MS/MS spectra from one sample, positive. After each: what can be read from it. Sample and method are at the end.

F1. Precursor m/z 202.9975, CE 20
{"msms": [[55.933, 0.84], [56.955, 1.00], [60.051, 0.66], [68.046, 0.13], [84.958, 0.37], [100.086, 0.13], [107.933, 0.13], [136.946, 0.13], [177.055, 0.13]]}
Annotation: Likely inorganic or metal-containing ion. Confidence 0.65. It comes off at 1599 s.

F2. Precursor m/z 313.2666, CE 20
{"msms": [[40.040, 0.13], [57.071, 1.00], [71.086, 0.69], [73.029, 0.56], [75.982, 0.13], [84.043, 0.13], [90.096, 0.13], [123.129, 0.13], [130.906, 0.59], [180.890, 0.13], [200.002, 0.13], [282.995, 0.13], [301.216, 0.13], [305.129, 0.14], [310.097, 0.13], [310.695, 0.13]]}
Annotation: Fragments with one fitting formula: 73.029 C3H5O2+, 71.086 C5H11+, 57.071 C4H9+. The spectrum may be mixed. It comes off at 1599 s.

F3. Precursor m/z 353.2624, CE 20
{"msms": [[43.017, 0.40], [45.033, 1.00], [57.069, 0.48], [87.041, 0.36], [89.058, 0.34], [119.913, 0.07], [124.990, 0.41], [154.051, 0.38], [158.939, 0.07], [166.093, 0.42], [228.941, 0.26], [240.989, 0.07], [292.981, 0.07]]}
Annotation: Fragments with one fitting formula: 89.058 C4H9O2+, 57.069 C4H9+, 45.033 C2H5O+, 43.017 C2H3O+. Possible markers: 89.058 (polyethylene glycol unit). It comes off at 1599 s.

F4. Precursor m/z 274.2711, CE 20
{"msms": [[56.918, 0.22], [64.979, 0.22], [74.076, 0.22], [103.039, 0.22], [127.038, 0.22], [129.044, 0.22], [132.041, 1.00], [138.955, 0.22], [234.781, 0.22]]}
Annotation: Ion formula probably C16H36NO2+. Much of the strong signal is not assigned to this ion. It comes off at 1599 s.

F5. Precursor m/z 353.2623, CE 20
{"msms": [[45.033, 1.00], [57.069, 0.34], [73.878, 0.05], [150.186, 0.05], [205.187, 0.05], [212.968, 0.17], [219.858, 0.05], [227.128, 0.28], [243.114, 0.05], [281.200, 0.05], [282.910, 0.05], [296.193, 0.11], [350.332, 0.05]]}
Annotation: Fragments with one fitting formula: 57.069 C4H9+, 45.033 C2H5O+. Formula candidates: C21H37O4+ (score 0.16, explains 53%). It comes off at 1599 s.

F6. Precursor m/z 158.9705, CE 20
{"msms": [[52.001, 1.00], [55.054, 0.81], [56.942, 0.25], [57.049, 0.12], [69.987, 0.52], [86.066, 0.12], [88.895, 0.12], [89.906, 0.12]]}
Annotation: Likely inorganic or metal-containing ion. This scan alone may not settle the call. Confidence 0.78. It comes off at 1598 s.

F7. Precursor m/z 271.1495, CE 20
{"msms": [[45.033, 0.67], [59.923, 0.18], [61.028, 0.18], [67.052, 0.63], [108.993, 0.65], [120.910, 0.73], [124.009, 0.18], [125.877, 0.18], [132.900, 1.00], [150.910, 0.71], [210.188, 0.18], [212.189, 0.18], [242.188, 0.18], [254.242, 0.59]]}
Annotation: Fragments with one fitting formula: 61.028 C2H5O2+, 45.033 C2H5O+. It comes off at 1598 s.

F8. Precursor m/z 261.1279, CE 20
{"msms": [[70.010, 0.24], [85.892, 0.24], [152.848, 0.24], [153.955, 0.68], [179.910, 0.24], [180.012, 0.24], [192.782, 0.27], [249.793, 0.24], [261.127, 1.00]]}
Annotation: Ion formula probably C10H22NaO6+. This ion alone may not settle the call. Much of the strong signal is not assigned to this ion. It comes off at 1598 s.

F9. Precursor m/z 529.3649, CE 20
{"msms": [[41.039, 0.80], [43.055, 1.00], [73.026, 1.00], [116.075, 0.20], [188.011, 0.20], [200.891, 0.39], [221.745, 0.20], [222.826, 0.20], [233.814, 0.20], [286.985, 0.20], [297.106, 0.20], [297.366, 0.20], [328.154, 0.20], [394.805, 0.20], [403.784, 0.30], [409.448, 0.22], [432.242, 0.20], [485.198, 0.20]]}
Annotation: Fragments with one fitting formula: 43.055 C3H7+, 41.039 C3H5+. It comes off at 1598 s.

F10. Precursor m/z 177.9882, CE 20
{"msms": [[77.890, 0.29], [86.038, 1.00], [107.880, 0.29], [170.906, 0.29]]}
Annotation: Likely inorganic or metal-containing ion. Confidence 0.65. It comes off at 1598 s.

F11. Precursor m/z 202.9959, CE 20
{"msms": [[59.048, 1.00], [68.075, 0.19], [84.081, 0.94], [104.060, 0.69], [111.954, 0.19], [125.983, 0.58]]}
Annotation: Unknown. It comes off at 1599 s.

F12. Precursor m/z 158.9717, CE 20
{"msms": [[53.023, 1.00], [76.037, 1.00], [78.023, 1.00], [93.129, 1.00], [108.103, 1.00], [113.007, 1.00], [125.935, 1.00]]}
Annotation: Likely inorganic or metal-containing ion. This scan alone may not settle the call. Confidence 0.78. It comes off at 1598 s.

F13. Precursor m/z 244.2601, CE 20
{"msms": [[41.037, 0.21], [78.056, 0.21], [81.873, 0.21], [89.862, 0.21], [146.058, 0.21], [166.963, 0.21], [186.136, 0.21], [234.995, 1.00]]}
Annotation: Fragments with one fitting formula: 41.037 C3H5+. It comes off at 1599 s.

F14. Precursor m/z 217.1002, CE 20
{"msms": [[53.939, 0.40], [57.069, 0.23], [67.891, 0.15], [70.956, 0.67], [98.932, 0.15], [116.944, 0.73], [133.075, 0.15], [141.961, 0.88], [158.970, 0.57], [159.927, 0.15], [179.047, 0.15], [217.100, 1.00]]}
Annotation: Likely inorganic or metal-containing ion. This scan alone may not settle the call. Confidence 0.75. It comes off at 1598 s.

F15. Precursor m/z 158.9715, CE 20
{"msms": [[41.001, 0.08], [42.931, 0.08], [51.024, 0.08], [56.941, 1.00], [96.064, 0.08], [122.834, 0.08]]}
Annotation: Likely inorganic or metal-containing ion. Confidence 0.65. It comes off at 1599 s.

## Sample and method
Source: Homo sapiens
MS platform: Bruker TIMS tof MS
Preparation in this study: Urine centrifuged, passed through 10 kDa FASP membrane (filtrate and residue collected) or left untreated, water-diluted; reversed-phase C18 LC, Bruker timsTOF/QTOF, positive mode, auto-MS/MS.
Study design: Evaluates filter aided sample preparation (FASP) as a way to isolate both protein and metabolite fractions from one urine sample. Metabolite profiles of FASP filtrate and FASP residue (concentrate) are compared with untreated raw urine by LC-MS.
Material: urine
Extract: untreated raw urine
Run details: factor: Metabolite peak Area; sample source: Urine
Project: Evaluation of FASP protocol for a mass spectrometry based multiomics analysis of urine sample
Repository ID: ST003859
